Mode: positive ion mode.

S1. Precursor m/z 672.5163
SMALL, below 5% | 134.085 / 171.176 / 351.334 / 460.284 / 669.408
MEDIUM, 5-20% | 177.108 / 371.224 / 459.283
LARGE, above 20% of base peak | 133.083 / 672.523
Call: Best ion formula, uncertain: C34H74NO11+. A better scan would help confirm this. tR 431 s.

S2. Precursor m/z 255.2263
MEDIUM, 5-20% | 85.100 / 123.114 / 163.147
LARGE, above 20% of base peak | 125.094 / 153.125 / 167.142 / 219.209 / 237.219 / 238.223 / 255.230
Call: No formula scored well. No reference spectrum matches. tR 434 s.

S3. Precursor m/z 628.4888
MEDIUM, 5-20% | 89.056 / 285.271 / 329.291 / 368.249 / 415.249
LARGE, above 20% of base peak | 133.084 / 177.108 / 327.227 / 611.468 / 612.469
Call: No formula scored well. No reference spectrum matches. tR 438 s.

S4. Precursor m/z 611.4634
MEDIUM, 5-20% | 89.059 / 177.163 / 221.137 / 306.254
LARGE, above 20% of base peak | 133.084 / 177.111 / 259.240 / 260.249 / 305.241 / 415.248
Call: Fragments with one fitting formula: 89.059 C4H9O2+. Possible markers: 89.059 (polyethylene glycol unit). No formula scored well. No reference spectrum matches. tR 439 s.

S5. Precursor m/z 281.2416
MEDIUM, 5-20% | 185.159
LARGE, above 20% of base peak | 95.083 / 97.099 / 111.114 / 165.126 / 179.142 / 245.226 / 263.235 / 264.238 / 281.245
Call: No formula scored well. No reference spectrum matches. tR 441 s.

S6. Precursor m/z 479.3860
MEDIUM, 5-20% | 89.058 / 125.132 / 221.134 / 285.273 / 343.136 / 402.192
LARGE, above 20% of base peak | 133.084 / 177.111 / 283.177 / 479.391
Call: Fragments with one fitting formula: 125.132 C9H17+, 89.058 C4H9O2+. Possible markers: 89.058 (polyethylene glycol unit). No formula scored well. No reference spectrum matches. tR 443 s.

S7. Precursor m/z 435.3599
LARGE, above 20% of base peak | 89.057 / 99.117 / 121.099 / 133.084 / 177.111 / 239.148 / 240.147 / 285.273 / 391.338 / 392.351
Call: Losses from the precursor: HNCO to 392.351. Fragments with one fitting formula: 99.117 C7H15+. No formula scored well. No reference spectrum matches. tR 444 s.

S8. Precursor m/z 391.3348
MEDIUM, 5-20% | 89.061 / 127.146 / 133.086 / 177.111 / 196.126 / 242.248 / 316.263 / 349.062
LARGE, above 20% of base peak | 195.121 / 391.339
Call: Fragments with one fitting formula: 89.061 C4H9O2+. No formula scored well. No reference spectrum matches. tR 445 s.

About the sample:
Source: Homo sapiens
Instrument: maXis
Preparation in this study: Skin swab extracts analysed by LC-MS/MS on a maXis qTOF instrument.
Run details: material: skin swab extract
Data set: skin swabs
